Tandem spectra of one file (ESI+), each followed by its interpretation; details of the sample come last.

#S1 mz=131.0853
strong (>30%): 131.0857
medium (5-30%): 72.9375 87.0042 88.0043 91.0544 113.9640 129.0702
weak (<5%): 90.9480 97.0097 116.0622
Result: Best ion formula, uncertain: C10H11+. tR 282 s.

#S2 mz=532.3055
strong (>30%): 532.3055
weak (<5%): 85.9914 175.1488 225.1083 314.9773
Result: Composition C28H47NNaO5S+; not identified further. Another ion of the same compound would help confirm this. tR 283 s.

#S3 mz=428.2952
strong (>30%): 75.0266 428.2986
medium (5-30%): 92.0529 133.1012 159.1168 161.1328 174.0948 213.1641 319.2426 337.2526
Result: Best ion formula, uncertain: C27H42NOS+. Estimated probability 0.51. tR 285 s.
Candidates for C27H45NO3S [M+H-2H2O]+, with the chance of each: CSCCNC(=O)CCC(C)C1CCC2C3C=CC4CC(O)CCC4(C)C3CC(O)C12C (in silico), p=19%; something else, p=81%
Annotated peaks: 75.0266: C3H7S+; 92.0529: C3H10NS+; 133.1012: C10H13+; 159.1168: C12H15+; 161.1328: C12H17+; 174.0948: C8H16NOS+; 213.1641: C16H21+; 319.2426: C24H31+ (C3H11NOS lost); 337.2526: C24H33O+ (C3H9NS lost); 428.2986: C27H42NOS+ (precursor)

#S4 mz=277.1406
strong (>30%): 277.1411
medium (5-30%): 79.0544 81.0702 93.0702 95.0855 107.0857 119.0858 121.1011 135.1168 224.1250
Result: Likely formula C14H22O4 ([M+Na]+, ion C14H22NaO4+). Estimated probability 0.86. tR 288 s.
Annotated peaks: 79.0544: C6H7+ (C8H15NaO4 lost); 81.0702: C6H9+ (C8H13NaO4 lost); 93.0702: C7H9+ (C7H13NaO4 lost); 95.0855: C7H11+ (C7H11NaO4 lost); 107.0857: C8H11+ (C6H11NaO4 lost); 119.0858: C9H11+ (C5H11NaO4 lost); 121.1011: C9H13+ (C5H9NaO4 lost); 135.1168: C10H15+ (C4H7NaO4 lost); 277.1411: C14H22NaO4+ (precursor)

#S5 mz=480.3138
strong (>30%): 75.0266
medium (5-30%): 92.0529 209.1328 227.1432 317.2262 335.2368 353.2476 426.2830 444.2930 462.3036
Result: [M+H]+ of C27H45NO4S; a weak lead is CSCCNC(=O)CCC(C)C1CCC2C3C(=O)CC4CC(O)CCC4(C)C3CC(O)C12C or something close to it. Likely class: Steroids and steroid derivatives. Estimated probability 0.52. tR 288 s.
Candidates for C27H45NO4S [M+H]+, with the chance of each: CSCCNC(=O)CCC(C)C1CCC2C3C(=O)CC4CC(O)CCC4(C)C3CC(O)C12C, p=32%; something else, p=68%
Annotated peaks: 75.0266: C3H7S+; 92.0529: C3H10NS+; 209.1328: C16H17+; 227.1432: C16H19O+; 317.2262: C24H29+ (C3H17NO4S lost); 335.2368: C24H31O+ (C3H15NO3S lost); 353.2476: C24H33O2+ (C3H13NO2S lost); 426.2830: C27H40NOS+ (3 H2O lost); 444.2930: C27H42NO2S+ (2 H2O lost); 462.3036: C27H44NO3S+ (H2O lost)

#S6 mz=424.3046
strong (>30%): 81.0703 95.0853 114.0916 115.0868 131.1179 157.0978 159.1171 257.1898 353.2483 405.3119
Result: Best ion formula, uncertain: C24H42NO5+. A better scan would help confirm this. Estimated probability 0.75. tR 290 s.
Annotated peaks: 81.0703: C6H9+; 95.0853: C7H11+; 159.1171: C12H15+; 353.2483: C24H33O2+ (H9NO3 lost)

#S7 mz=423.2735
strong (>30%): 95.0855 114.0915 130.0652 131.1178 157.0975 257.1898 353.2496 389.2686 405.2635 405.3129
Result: Likely formula C24H38O6 ([M+H]+, ion C24H39O6+). A better scan would help confirm this. Estimated probability 0.89. tR 293 s.
Annotated peaks: 95.0855: C7H11+; 257.1898: C18H25O+ (C6H14O5 lost); 405.2635: C24H37O5+ (H2O lost)

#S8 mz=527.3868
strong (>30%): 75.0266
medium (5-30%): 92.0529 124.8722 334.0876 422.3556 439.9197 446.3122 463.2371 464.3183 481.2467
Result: Best ion formula, uncertain: C29H55N2O4S+. Likely class: Steroids and steroid derivatives. A better scan would help confirm this. Estimated probability 0.73. tR 293 s.
Annotated peaks: 75.0266: C3H7S+; 92.0529: C3H10NS+; 464.3183: C27H46NO3S+ (C2H9NO lost)

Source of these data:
Source: Rattus norvegicus
MS platform: Q Exactive
Preparation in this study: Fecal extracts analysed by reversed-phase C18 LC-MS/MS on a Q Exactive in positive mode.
Material: feces
Treatment: prebiotic diet
Study: ONR Primary - Rat - fecal
